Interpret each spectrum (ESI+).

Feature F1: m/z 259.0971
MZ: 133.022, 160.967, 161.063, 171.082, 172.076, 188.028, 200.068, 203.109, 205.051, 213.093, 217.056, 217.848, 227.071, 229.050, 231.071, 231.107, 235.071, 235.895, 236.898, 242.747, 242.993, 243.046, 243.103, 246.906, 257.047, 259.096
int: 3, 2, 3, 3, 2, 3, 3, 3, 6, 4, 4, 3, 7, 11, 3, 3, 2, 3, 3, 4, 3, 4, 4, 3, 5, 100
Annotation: Best ion formula, uncertain: C15H15O4+. Observed at 12.2 min.

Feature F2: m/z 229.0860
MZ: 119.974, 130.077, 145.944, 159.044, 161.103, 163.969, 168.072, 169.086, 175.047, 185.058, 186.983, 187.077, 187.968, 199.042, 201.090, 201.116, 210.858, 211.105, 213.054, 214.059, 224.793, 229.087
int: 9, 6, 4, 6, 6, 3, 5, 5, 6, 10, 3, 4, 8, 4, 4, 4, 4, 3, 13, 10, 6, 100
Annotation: C14H13O3+; most likely C14H12O3 as [M+H]+. No structure assigned. Observed at 12.2 min.

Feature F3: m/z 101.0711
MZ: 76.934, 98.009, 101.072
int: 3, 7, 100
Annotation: Best ion formula, uncertain: C4H9N2O+. A better scan would help confirm this. Observed at 12.2 min.

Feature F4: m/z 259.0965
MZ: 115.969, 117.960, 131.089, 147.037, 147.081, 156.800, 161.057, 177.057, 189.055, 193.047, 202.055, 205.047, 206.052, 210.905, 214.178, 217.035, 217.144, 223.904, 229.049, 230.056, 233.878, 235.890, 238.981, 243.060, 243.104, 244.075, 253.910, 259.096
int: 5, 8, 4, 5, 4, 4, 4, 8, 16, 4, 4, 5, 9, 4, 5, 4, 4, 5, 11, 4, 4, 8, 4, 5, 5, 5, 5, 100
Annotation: Composition C15H15O4+; not identified further. Observed at 12.2 min.

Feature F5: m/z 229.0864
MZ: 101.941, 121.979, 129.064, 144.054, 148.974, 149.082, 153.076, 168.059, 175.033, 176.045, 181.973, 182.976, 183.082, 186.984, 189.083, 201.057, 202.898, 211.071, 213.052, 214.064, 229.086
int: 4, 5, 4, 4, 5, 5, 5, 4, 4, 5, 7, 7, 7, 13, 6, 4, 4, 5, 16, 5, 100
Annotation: C14H13O3+; most likely C14H12O3 as [M+H]+. No structure assigned. Observed at 12.2 min.

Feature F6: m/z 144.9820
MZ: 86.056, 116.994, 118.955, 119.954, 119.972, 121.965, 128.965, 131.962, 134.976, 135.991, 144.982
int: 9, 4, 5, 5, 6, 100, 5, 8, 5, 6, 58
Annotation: Likely inorganic or metal-containing ion. Observed at 12.2 min.

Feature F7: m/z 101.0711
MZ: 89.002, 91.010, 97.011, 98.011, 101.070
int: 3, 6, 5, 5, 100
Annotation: Composition C4H9N2O+; not identified further. A better scan would help confirm this. Observed at 12.2 min.

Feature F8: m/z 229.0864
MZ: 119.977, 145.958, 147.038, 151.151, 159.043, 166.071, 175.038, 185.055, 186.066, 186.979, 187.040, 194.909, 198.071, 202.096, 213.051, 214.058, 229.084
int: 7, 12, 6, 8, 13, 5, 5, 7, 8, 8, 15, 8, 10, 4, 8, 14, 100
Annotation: C14H13O3+; most likely C14H12O3 as [M+H]+. No structure assigned. Observed at 12.3 min.

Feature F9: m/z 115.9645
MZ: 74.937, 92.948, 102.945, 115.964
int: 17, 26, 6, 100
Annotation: Likely inorganic or metal-containing ion. Observed at 12.3 min.

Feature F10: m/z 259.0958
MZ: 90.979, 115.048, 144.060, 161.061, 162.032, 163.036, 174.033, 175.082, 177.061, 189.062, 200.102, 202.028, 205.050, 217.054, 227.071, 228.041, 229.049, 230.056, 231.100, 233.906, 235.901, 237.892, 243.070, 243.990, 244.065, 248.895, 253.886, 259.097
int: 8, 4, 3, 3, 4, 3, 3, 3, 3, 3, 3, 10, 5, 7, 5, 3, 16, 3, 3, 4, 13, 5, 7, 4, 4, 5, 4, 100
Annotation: Best ion formula, uncertain: C15H15O4+. Observed at 12.3 min.

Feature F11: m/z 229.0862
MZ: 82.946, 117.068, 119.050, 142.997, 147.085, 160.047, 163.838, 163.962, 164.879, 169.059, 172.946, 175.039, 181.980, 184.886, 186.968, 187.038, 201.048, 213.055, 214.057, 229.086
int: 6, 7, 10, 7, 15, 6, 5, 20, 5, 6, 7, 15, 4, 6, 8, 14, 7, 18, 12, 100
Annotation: Composition C14H13O3+; not identified further. A better scan would help confirm this. Observed at 12.3 min.

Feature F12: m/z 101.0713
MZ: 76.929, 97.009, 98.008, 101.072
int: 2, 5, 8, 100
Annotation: Best ion formula, uncertain: C4H9N2O+. A better scan would help confirm this. Observed at 12.3 min.

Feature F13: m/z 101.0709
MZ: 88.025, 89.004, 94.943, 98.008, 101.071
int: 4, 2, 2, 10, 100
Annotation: Best ion formula, uncertain: C4H9N2O+. A better scan would help confirm this. Observed at 12.3 min.

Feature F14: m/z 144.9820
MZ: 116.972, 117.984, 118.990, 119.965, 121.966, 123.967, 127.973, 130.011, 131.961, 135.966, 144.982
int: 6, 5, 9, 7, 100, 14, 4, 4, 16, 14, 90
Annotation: Likely inorganic or metal-containing ion. Observed at 12.3 min.

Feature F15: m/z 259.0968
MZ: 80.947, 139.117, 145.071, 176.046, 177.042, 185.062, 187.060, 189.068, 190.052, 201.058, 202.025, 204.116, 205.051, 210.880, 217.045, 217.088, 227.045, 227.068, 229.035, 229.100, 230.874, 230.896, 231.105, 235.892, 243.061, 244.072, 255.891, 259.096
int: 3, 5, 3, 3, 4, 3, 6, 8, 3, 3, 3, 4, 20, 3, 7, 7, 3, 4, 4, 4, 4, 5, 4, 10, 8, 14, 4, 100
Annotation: Best ion formula, uncertain: C15H15O4+. Observed at 12.4 min.

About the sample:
Organism: Citrus sinensis
Acquired on: maXis 4G
Preparation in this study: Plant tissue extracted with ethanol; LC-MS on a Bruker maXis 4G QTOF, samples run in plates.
Material: Leaf
Hlb disease rating: 3
Genotype: rootstock: Swingle
Strain: Valencia
Dataset: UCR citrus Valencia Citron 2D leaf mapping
